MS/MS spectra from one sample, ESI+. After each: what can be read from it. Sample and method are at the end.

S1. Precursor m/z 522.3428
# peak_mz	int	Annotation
81.0705	4
87.0446	2
91.0547	2
93.0703	2
105.0703	5	C8H9+
107.0859	2
119.0857	5	C9H11+
131.0855	2
135.0806	5	C9H11O+
144.1019	7	C7H14NO2+
147.0804	2
157.1013	2
159.0804	4	C11H11O+
159.1168	2
218.1385	5	C10H20NO4+
236.1492	100	C10H22NO5+
237.1526	14
269.1903	2
331.1988	9
332.2019	2
354.1910	3
412.2691	2
486.3213	10	C29H44NO5+ loss of 2 H2O
487.3246	5
504.3319	77	C29H46NO6+ loss of H2O
505.3353	31
506.3389	5
522.3420	12	C29H48NO7+ precursor
Ion formula probably C29H48NO7+. Another ion of the same compound would help confirm this. Estimated probability 0.86. Elutes at 4.4 min.

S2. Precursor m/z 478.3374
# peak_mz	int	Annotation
81.0706	15	C6H9+
84.0450	19	C4H6NO+
85.0292	14	C4H5O2+
86.0607	26	C4H8NO+
95.0860	18	C7H11+
97.0300	21
102.0554	19	C4H8NO2+
109.1028	9
121.1029	10
126.0549	12	C6H8NO2+
144.0677	9
144.0826	9
186.0763	19	C8H12NO4+
188.0919	17	C8H14NO4+
204.0868	13	C8H14NO5+
206.1024	75	C8H16NO5+
280.2636	27	C18H34NO+
298.2745	25	C18H36NO2+
316.2845	100	C18H38NO3+
317.2882	22
322.2750	15
340.2846	37	C20H38NO3+
424.3058	17	C24H42NO5+ loss of 3 H2O
442.3169	47	C24H44NO6+ loss of 2 H2O
443.3284	14
460.3264	80	C24H46NO7+ loss of H2O
461.3305	31
478.3377	63	C24H48NO8+ precursor
Likely formula C24H47NO8 ([M+H]+, ion C24H48NO8+). This scan alone may not settle the call. Estimated probability 0.86. Elutes at 4.4 min.

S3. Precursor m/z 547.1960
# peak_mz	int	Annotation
91.0548	4	C7H7+
107.0495	5	C7H7O+
119.0494	12	C8H7O+
147.0441	100	C9H7O2+
148.0475	13
167.0703	8	C9H11O3+
201.0939	2
229.0861	6	C14H13O3+
231.1015	7	C14H15O3+
248.0833	2
263.1068	4
276.0822	2
290.0987	2
291.1015	5	C19H15O3+
292.1106	2
307.1021	2
308.1048	3
319.0960	4	C20H15O4+
323.1335	4
336.0992	3
337.1060	3
351.1229	7	C21H19O5+
352.1272	2
353.1008	2
368.1254	7
369.1285	2
383.1489	37	C22H23O6+
384.1524	10
Likely formula C31H30O9 ([M+H]+, ion C31H31O9+). Estimated probability 0.74. Elutes at 4.4 min.

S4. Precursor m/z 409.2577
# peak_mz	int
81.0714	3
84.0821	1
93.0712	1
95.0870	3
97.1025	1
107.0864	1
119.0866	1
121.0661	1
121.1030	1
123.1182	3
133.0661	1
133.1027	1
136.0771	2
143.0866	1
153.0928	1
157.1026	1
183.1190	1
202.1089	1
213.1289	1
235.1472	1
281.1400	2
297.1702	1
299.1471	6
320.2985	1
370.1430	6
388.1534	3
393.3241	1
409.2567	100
Fragments with one fitting formula: 107.0864 C8H11+. Elutes at 4.4 min.

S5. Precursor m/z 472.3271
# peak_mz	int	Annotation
81.0686	3
93.0683	3
95.0840	4
105.0683	2
107.0835	3
109.0993	4
119.0835	3
121.0993	2
123.1150	3
133.0988	2
135.1142	2
145.0998	1
147.1152	2
204.0845	2
223.1308	2
292.2620	3
322.2738	12	C20H36NO2+
323.2753	3
334.2723	4
376.2820	3
408.3120	2
436.3052	13	C25H42NO5+ loss of 2 H2O
437.3052	5
438.3129	2
454.3164	100	C25H44NO6+ loss of H2O
455.3194	38
456.3255	7
472.3273	31	C25H46NO7+ precursor
Ion formula probably C25H46NO7+. Estimated probability 0.53. Elutes at 4.5 min.

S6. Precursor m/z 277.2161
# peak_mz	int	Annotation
79.0556	17
81.0705	35	C6H9+
87.0447	66	C4H7O2+
91.0549	12	C7H7+
93.0704	27	C7H9+
95.0861	35	C7H11+
105.0714	11
107.0859	23	C8H11+
109.1016	19	C8H13+
111.0457	16
119.0859	12	C9H11+
121.1014	24
123.1185	13
131.0873	11
133.1012	13	C10H13+
135.1169	18	C10H15+
137.0614	10
145.1015	12	C11H13+
147.1188	9
149.0236	19
149.0980	8
149.1327	12	C11H17+
172.0969	100
173.1022	13
173.1353	13
215.1464	14
243.1423	9
261.1533	9
Ion formula C18H29O2+; adduct and structure open. Estimated probability 1.00. Elutes at 4.5 min.

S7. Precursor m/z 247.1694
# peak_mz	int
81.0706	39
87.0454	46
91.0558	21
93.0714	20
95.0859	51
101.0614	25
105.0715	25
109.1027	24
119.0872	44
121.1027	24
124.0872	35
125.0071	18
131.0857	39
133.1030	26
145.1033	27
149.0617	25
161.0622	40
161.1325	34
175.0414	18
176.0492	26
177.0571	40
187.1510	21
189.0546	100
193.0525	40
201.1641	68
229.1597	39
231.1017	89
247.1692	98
Ion formula C16H23O2+; adduct and structure open. Some main peaks are unassigned, so the spectrum may be mixed. Elutes at 4.5 min.

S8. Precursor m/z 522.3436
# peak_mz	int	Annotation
81.0706	5	C6H9+
84.0812	3
87.0445	3
91.0546	2
93.0702	2
105.0703	4
107.0857	3
119.0856	3
121.1012	3
127.1121	4
135.0803	5	C9H11O+
144.1017	7	C7H14NO2+
147.1168	2
159.0803	4	C11H11O+
167.0816	6
195.1129	8
210.1486	8	C12H20NO2+
213.1246	3
218.1379	4
236.1492	100	C10H22NO5+
237.1525	13
331.1979	5
354.1920	4
486.3238	6	C29H44NO5+ loss of 2 H2O
504.3319	51	C29H46NO6+ loss of H2O
505.3356	22
506.3380	4
522.3416	24	C29H48NO7+ precursor
Ion formula probably C29H48NO7+. Another ion of the same compound would help confirm this. Estimated probability 0.52. Elutes at 4.5 min.

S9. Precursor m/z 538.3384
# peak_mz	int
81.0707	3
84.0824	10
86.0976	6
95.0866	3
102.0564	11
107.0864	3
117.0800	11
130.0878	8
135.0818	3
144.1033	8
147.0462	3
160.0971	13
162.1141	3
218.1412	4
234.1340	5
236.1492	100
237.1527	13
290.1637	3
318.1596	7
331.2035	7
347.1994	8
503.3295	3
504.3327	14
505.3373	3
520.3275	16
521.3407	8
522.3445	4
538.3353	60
Fragments with one fitting formula: 160.0971 C7H14NO3+. Elutes at 4.5 min.

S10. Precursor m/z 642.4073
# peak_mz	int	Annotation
84.0450	13	C4H6NO+
85.0289	24	C4H5O2+
86.0606	19	C4H8NO+
97.0300	25
103.0768	10
126.0552	11	C6H8NO2+
127.0394	10	C6H7O3+
131.0721	100
144.0657	13	C6H10NO3+
168.0678	10
186.0762	17	C8H12NO4+
188.0947	18
204.0864	13	C8H14NO5+
206.1023	69	C8H16NO5+
324.2894	11	C20H38NO2+
342.3003	24	C20H40NO3+
384.3103	17	C22H42NO4+
396.3088	12
426.3213	29
444.3323	45	C24H46NO6+
445.3389	12
462.3425	42	C24H48NO7+
463.3431	13
606.3864	33	C30H56NO11+ loss of 2 H2O
607.3873	12
624.3947	60	C30H58NO12+ loss of H2O
625.3985	35
642.4041	29	C30H60NO13+ precursor
Likely formula C30H59NO13 ([M+H]+, ion C30H60NO13+). Estimated probability 0.71. Elutes at 4.6 min.
Candidates for C30H59NO13 [M+H]+, with the chance of each: CCCCCCCCCCCCCCC(O)C(O)C(N)C(O)C1OC(CO)C(OC2OC(CO)C(O)C(O)C2O)C(O)C1O: 14%; CCCCCCCCCCCCCCCC(O)C(N)C(O)C1(CO)OC(OC2C(CO)OC(O)C(O)C2O)C(O)C(O)C1O: 8%; CCCCCCCCCCCCCCC(O)C(O)C(CO)NCC1(O)OCC(O)C(OC2OC(CO)C(O)C(O)C2O)C1O: 6%; other: 72%

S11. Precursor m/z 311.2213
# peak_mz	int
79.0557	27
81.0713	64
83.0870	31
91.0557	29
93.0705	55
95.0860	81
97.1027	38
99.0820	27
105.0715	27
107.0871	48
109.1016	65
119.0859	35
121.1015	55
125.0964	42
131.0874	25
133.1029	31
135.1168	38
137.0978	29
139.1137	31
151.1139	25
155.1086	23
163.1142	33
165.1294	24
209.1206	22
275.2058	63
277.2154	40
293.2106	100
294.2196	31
Ion formula C18H31O4+; adduct and structure open. This scan alone may not settle the call. Elutes at 4.6 min.

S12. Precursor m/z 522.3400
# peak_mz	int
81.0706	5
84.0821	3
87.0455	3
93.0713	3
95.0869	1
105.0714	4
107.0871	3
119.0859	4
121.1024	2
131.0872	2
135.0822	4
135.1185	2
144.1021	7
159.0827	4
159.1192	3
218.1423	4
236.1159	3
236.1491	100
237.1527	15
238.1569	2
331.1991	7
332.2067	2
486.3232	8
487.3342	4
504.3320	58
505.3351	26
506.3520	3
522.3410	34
Neutral losses: H2O to 504.3320. Fragments with one fitting formula: 144.1021 C7H14NO2+, 81.0706 C6H9+. Elutes at 4.6 min.

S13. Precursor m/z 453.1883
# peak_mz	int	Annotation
81.0705	1	C6H9+
95.0870	1
107.0860	1	C8H11+
109.1027	1
119.0870	1
121.1029	1
123.1185	1
133.1021	1	C10H13+
135.0820	1
159.1189	1
303.1238	1	C17H19O5+
319.1148	2	C15H20NaO6+
453.1881	100	C24H30NaO7+ precursor
Likely formula C24H30O7 ([M+Na]+, ion C24H30NaO7+). Estimated probability 0.84. Elutes at 4.6 min.

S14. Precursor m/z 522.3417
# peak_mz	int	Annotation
81.0712	6
84.0824	5
86.0977	2
87.0450	3
93.0712	2
95.0866	2
105.0715	7
107.0868	2
109.1027	2
119.0873	5
121.1024	2
123.1181	4
131.0867	2
135.0823	5
144.1018	7	C7H14NO2+
159.0825	2
218.1426	4
236.1276	6
236.1492	100	C10H22NO5+
237.1528	14
331.2050	10
486.3214	10	C29H44NO5+ loss of 2 H2O
487.3326	2
490.3214	2
504.3319	60	C29H46NO6+ loss of H2O
505.3354	29
506.3513	6
522.3420	35	C29H48NO7+ precursor
Ion formula probably C29H48NO7+. Another ion of the same compound would help confirm this. Estimated probability 0.75. Elutes at 4.8 min.

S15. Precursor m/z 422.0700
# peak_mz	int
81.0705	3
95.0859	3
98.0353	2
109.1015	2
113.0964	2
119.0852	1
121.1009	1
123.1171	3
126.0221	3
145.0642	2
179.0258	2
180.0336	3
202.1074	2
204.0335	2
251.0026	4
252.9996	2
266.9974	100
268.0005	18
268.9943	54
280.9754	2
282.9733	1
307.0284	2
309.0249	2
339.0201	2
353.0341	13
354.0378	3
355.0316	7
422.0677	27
No annotation. Elutes at 4.8 min.

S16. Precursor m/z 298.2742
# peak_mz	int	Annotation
79.0548	6	C6H7+
81.0705	12	C6H9+
82.0657	4	C5H8N+
83.0861	5	C6H11+
86.0606	3
91.0547	4	C7H7+
93.0703	6	C7H9+
94.0656	2
95.0860	12	C7H11+
96.0812	1
97.1016	3
98.0605	2
100.0761	2
105.0702	3
107.0859	4	C8H11+
109.1015	6	C8H13+
119.0857	4
121.1013	4
122.0966	1
123.1170	2
133.1012	3
135.1168	3
250.2527	11	C17H32N+ loss of CH4O2
251.2560	3
262.2527	6	C18H32N+ loss of 2 H2O
280.2633	100	C18H34NO+ loss of H2O
281.2666	27
282.2694	2
A weak lead: SPB 18:2;O2, C18H35NO2, [M+H]+. Estimated probability 0.61. Elutes at 4.9 min.

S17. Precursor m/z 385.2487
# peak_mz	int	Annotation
79.0548	13	C6H7+
91.0547	9	C7H7+
93.0703	33	C7H9+
105.0702	10	C8H9+
107.0495	64	C7H7O+
107.0858	100	C8H11+
108.0891	10
109.1014	10	C8H13+
115.0868	32	C5H11N2O+
121.0649	19	C8H9O+
123.0441	11	C7H7O2+
123.1170	8
131.0492	25	C9H7O+
131.0856	13	C10H11+
135.1168	81	C10H15+
136.1200	11
145.0647	15	C10H9O+
145.1011	10	C11H13+
147.0440	8	C9H7O2+
159.0804	20	C11H11O+
166.0497	8	C8H8NO3+
173.0960	31	C12H13O+
183.0764	19	C8H11N2O3+
184.0604	30
187.1480	11	C14H19+
201.0870	26
229.1585	50	C16H21O+
230.1619	12
Ion formula probably C23H33N2O3+. Estimated probability 0.64. Elutes at 5.0 min.

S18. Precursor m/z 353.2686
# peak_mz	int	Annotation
79.0548	24	C6H7+
81.0705	63	C6H9+
91.0547	11	C7H7+
93.0704	40	C7H9+
95.0860	61	C7H11+
105.0702	14	C8H9+
107.0859	38	C8H11+
109.1015	32	C8H13+
119.0857	13	C9H11+
121.1014	40
123.1170	20
131.0856	21	C10H11+
133.1012	15	C10H13+
135.1168	38	C10H15+
137.1324	10	C10H17+
145.1011	20	C11H13+
147.1168	16	C11H15+
149.1325	36	C11H17+
159.1168	17	C12H15+
161.1325	17	C12H17+
163.1481	27	C12H19+
173.1324	24	C13H17+
177.1638	11	C13H21+
187.1481	15	C14H19+
243.2106	46	C18H27+
244.2140	11
261.2212	100	C18H29O+ loss of C3H8O3
262.2246	24
A weak lead: MG 18:3, C21H36O4, [M+H]+. Estimated probability 0.57. Elutes at 5.1 min.

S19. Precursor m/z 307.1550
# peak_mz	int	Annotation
79.0549	4	C6H7+
81.0705	7	C6H9+
93.0704	6	C7H9+
95.0861	5	C7H11+
97.1017	4	C7H13+
99.0809	5	C6H11O+
105.0703	4	C8H9+
107.0859	10	C8H11+
109.1016	4	C8H13+
119.0857	4	C9H11+
121.1015	4
125.0964	3	C8H13O+
133.1030	3
147.1169	4	C11H15+
151.1117	3	C10H15O+
161.1325	3	C12H17+
175.0390	15	C10H7O3+
187.0390	5
189.0547	3	C11H9O3+
193.0496	5	C10H9O4+
205.0529	3
271.1331	11	C17H19O3+ loss of 2 H2O
275.2004	4
277.2211	6
289.1434	55	C17H21O4+ loss of H2O
290.1468	13
291.1962	4
307.1541	100	C17H23O5+ precursor
Likely formula C17H22O5 ([M+H]+, ion C17H23O5+). Estimated probability 0.80. Elutes at 5.1 min.

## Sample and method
Sample origin: Zea mays
Mass spectrometer: Q-Exactive
Study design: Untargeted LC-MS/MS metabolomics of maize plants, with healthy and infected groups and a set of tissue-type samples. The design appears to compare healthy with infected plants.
Health: healthy
Method: Q-Exactive LC-MS/MS
Study: 3D-Maize I
